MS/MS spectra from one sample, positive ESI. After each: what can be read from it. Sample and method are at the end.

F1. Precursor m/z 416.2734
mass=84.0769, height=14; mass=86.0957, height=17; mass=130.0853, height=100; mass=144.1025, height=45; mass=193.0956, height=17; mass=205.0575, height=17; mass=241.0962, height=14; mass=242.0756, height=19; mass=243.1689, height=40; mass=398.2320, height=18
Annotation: Small ions: 144.1025 C7H14NO2+, 86.0957 C5H12N+. Often a marker: 86.0957 (leucine or isoleucine immonium); isomers are possible. Elutes at 15.9 min.

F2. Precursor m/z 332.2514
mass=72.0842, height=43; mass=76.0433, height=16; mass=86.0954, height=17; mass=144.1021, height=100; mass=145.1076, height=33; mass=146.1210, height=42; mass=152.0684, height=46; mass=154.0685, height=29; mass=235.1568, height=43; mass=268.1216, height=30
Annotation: Small ions: 86.0954 C5H12N+. Often a marker: 86.0954 (leucine or isoleucine immonium); isomers are possible. Elutes at 15.8 min.

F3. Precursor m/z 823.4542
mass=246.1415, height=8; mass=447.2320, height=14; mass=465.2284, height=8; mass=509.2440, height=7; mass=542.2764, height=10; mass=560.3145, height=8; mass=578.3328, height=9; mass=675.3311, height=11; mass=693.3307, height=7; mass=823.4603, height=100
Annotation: Ion formula probably C38H63N8O12+. Confidence 0.57. Elutes at 15.8 min.
Peak assignments: 823.4603 precursor | 693.3307 C33H49N4O12+ | 246.1415 C19H18+•

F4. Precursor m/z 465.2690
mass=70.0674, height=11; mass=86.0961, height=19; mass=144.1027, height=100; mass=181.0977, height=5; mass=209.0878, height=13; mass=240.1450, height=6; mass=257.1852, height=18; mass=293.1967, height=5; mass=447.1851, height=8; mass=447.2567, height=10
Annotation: Formula candidates: C23H37N4O6+ (score 0.23, explains 63%). Small ions: 144.1027 C7H14NO2+, 86.0961 C5H12N+. Often a marker: 86.0961 (leucine or isoleucine immonium); isomers are possible. Elutes at 15.9 min.

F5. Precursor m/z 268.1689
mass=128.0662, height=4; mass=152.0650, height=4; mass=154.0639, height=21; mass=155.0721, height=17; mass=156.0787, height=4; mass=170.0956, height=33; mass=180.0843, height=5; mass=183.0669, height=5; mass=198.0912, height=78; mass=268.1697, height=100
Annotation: Formula candidates: C18H22NO+ (score 0.93, explains 49%). The first would be C18H21NO as [M+H]+. Assuming C18H22NO+: main product ions: 198.0912 C13H12NO+, 170.0956 C12H12N+. Elutes at 15.8 min.

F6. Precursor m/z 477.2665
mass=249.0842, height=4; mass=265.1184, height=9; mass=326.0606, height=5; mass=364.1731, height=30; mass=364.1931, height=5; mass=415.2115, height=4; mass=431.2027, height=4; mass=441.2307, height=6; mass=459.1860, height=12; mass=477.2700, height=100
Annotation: Ion C22H38N4NaO6+, likely [M+Na]+ of C22H38N4O6; structure open. Another ion of the same compound would help confirm this. Confidence 0.77. Elutes at 16.0 min.
Peak assignments: 477.2700 precursor | 265.1184 C13H17N2O4+

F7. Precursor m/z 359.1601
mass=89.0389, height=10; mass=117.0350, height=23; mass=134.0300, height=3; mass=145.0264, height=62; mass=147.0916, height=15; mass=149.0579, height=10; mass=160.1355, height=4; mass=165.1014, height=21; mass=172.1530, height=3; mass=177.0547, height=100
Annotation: Small ions: 147.0916 C9H11N2+, 89.0389 C7H5+. Elutes at 16.1 min.

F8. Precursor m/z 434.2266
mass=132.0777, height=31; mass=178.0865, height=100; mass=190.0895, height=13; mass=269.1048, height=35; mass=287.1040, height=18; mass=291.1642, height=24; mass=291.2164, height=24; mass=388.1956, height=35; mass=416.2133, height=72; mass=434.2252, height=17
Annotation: No annotation. Elutes at 16.0 min.

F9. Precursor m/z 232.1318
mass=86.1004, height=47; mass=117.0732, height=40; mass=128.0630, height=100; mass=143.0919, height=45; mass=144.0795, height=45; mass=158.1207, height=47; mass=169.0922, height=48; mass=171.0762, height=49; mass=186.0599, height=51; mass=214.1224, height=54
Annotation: Neutral losses: H2O to 214.1224. Elutes at 16.1 min.

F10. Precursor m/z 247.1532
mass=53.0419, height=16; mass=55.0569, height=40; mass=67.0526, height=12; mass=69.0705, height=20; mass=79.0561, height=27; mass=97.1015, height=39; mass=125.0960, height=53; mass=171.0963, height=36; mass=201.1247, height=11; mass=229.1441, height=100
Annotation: Neutral losses: H2O to 229.1441. Small ions: 97.1015 C7H13+, 69.0705 C5H9+. Elutes at 15.8 min.

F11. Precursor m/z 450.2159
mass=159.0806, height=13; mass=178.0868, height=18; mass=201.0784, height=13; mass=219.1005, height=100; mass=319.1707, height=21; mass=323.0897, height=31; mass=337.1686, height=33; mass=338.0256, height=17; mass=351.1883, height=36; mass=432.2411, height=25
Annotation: Unassigned. Elutes at 15.9 min.

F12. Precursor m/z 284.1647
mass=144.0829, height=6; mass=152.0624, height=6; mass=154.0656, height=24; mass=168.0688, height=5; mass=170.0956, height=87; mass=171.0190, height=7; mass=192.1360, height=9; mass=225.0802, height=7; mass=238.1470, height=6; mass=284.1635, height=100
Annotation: Formula candidates: C18H22NO2+ (score 0.87, explains 49%). The first would be C18H21NO2 as [M+H]+. Assuming C18H22NO2+: main product ions: 170.0956 C12H12N+, 154.0656 C11H8N+. Elutes at 15.8 min.

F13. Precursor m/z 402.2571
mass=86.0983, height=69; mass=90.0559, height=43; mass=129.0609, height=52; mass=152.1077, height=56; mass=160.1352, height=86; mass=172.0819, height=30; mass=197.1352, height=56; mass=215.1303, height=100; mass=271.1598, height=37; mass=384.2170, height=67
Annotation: Small ions: 152.1077 C9H14NO+, 90.0559 C3H8NO2+. Elutes at 16.1 min.

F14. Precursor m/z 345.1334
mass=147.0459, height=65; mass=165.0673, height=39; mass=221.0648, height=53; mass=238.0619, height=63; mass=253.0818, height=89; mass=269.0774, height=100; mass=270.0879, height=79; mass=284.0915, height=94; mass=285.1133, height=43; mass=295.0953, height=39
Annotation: Neutral losses: C2H4O2 to 285.1133. Elutes at 15.9 min.

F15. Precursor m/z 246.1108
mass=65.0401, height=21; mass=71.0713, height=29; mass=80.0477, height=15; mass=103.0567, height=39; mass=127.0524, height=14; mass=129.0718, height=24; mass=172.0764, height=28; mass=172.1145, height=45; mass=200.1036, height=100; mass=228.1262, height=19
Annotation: Ion formula probably C14H16NO3+. Another ion of the same compound would help confirm this. Elutes at 16.0 min.

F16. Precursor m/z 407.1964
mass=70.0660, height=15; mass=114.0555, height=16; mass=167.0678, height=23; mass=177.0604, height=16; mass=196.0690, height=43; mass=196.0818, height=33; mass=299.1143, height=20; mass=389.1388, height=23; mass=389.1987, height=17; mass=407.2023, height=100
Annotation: Small ions: 114.0555 C5H8NO2+, 70.0660 C4H8N+. Often a marker: 70.0660 (proline immonium); isomers are possible. Elutes at 16.0 min.

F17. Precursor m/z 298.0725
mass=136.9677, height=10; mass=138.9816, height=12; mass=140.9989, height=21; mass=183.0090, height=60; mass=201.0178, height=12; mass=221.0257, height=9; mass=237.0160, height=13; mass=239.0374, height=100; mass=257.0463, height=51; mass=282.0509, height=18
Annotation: Likely iron adduct ion: FeC12H20NO4+. Confidence 0.78. Elutes at 16.0 min.

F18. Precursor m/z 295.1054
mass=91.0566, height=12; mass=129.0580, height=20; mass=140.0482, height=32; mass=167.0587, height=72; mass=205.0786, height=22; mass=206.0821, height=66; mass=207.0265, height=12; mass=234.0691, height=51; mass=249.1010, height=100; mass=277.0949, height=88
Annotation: Formula candidates: C9H19N4O5S+ (score 0.09, explains 69%). Neutral losses: H2O to 277.0949, CH2O2 to 249.1010. Elutes at 15.8 min.

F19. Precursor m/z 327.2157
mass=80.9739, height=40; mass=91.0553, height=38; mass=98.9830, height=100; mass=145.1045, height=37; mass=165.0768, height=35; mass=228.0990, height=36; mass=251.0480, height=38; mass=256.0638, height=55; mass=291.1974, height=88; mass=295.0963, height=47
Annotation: Neutral losses: 2 H2O to 291.1974. Small ions: 91.0553 C7H7+. Often a marker: 91.0553 (benzyl or tropylium); isomers are possible. Elutes at 16.0 min.

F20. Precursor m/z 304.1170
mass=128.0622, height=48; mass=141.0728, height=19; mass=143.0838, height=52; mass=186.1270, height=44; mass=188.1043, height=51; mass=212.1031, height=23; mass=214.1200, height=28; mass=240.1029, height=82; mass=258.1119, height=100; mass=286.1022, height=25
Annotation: Ion C16H18NO5+, likely [M+H]+ of C16H17NO5; structure open. Elutes at 16.0 min.

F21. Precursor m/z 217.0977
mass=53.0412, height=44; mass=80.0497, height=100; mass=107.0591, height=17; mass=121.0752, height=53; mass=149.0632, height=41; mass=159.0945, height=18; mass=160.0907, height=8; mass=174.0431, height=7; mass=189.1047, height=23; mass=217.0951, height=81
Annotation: Neutral losses: CO to 189.1047. Small ions: 80.0497 C5H6N+. Elutes at 15.8 min.

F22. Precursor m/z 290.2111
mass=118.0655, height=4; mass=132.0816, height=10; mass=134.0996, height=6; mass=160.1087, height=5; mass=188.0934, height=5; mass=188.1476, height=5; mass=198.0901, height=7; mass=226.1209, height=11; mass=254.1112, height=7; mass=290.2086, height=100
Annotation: Small ions: 132.0816 C9H10N+, 118.0655 C8H8N+. Elutes at 15.9 min.

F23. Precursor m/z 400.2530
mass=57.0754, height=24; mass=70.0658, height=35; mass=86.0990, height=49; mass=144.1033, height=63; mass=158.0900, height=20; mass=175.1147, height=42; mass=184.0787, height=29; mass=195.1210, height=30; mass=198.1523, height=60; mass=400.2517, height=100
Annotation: Small ions: 70.0658 C4H8N+. Often a marker: 70.0658 (proline immonium); isomers are possible. Elutes at 16.0 min.

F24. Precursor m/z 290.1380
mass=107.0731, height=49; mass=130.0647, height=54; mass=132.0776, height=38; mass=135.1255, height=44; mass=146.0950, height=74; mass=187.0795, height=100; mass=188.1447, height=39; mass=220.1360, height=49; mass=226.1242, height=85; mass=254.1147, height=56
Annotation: Ion C16H20NO4+, likely [M+H]+ of C16H19NO4; structure open. Elutes at 15.9 min.

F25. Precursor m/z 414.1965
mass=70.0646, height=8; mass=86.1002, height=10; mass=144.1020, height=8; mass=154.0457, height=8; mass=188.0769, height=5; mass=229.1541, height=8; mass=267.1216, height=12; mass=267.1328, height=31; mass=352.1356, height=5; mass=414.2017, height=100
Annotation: Ion formula probably C17H28N5O7+. This spectrum alone may not be enough to confirm it. Confidence 0.59. Elutes at 15.8 min.
Peak assignments: 414.2017 precursor | 352.1356 C15H20N4O6+• | 229.1541 C11H21N2O3+ | 188.0769 C5H10N5O3+ | 144.1020 C7H14NO2+ | 70.0646 C4H8N+

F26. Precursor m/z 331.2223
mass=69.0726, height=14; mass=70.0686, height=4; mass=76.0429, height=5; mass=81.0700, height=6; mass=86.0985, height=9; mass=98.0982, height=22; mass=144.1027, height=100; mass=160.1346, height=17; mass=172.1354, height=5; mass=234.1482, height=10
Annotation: Small ions: 144.1027 C7H14NO2+, 81.0700 C6H9+. Elutes at 15.8 min.

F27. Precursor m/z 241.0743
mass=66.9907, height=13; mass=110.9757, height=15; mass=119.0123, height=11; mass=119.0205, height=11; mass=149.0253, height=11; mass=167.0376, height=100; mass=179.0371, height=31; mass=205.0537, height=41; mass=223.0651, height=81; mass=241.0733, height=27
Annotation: Reads as siloxane background ion. Confidence 0.95. Elutes at 16.0 min.

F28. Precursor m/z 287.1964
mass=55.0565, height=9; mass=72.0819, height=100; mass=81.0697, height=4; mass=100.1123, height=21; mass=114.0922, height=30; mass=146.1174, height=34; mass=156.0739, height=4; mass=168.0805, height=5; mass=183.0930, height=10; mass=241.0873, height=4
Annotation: Ion C14H27N2O4+, likely [M+H]+ of C14H26N2O4; structure open. Likely class: Carboxylic acids and derivatives. Confidence 0.83. Elutes at 15.8 min.
Peak assignments: 146.1174 C7H16NO2+ | 114.0922 C6H12NO+ | 100.1123 C6H14N+ | 72.0819 C4H10N+

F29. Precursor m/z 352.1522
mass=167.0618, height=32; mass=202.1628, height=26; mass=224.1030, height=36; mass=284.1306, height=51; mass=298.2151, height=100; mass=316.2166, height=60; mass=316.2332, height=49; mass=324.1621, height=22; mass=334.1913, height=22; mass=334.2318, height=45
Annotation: Ion formula C19H23NNaO4+; adduct and structure open. Another ion of the same compound would help confirm this. Elutes at 16.1 min.

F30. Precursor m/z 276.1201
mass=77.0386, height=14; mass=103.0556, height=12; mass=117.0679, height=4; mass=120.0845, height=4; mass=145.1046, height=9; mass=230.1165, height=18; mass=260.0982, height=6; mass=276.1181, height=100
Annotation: Neutral losses: CH2O2 to 230.1165. Small ions: 77.0386 C6H5+. Elutes at 16.0 min.

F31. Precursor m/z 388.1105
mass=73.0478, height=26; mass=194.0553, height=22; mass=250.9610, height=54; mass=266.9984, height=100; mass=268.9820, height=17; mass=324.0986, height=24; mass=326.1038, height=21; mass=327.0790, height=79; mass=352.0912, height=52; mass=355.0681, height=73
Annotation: Ion formula probably C20H19O8+. What was isolated is the M+1 isotope of that ion. Elutes at 15.9 min.

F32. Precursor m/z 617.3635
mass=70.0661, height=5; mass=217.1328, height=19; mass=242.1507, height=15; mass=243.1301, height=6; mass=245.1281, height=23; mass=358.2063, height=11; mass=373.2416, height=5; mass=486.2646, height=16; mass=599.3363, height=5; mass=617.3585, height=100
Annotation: Small ions: 70.0661 C4H8N+. Often a marker: 70.0661 (proline immonium); isomers are possible. Elutes at 15.9 min.

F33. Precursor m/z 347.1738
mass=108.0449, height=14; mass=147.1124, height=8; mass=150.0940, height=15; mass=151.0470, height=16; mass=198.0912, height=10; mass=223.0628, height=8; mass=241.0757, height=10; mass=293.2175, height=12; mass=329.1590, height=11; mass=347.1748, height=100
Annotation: Ion formula probably C22H23N2O2+. Possibly formed in the source. Elutes at 16.0 min.

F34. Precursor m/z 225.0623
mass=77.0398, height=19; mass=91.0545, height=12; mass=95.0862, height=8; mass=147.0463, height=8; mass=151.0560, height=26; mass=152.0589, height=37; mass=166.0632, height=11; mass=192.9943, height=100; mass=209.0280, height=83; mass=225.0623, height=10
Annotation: Small ions: 91.0545 C7H7+. Elutes at 16.0 min.

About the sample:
Source given for the study: vinegar
Mass spectrometer: Agilent 5977B,  TripleTOF5600
Material: commercial vinegar
Study: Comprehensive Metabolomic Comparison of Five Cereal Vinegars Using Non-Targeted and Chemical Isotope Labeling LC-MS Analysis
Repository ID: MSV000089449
